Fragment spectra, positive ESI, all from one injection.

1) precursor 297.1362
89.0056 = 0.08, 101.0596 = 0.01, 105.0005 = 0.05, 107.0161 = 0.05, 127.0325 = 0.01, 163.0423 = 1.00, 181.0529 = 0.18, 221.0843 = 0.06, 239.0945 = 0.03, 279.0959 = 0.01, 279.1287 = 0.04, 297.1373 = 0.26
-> No confident match or formula. It comes off at 164 s.

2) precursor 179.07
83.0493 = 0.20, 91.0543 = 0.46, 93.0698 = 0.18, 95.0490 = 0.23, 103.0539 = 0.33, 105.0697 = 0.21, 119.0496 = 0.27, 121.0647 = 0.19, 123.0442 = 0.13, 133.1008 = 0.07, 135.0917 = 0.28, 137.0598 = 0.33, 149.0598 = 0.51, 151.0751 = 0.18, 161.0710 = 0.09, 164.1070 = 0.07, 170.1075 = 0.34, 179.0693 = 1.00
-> Small ions: 123.0442 C7H7O2+, 105.0697 C8H9+, 103.0539 C8H7+, 93.0698 C7H9+, 91.0543 C7H7+, 83.0493 C5H7O+. Possible markers: 91.0543 (benzyl or tropylium). It comes off at 164 s.

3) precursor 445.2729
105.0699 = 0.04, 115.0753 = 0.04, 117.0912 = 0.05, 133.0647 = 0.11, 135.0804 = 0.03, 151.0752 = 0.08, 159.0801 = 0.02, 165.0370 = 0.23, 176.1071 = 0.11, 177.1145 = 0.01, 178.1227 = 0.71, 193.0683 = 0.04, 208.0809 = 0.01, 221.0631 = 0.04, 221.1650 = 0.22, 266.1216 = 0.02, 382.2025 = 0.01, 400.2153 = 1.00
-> Unassigned. It comes off at 164 s.

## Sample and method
Source given for the study: environmental samples
MS platform: Q Exactive
Preparation in this study: Dissolved organic matter extracted by solid phase extraction (PPL); untargeted LC-MS/MS on a Q Exactive.
Material: coral reef dissolved organic matter (PPL extract)
Extract: solid phase extraction PPL
Setting: coral reef incubation experiment
Data set: Coral reef DOM - REACTOME Hawaii 2017
Tags: Coral, Incubation, Marine DOM
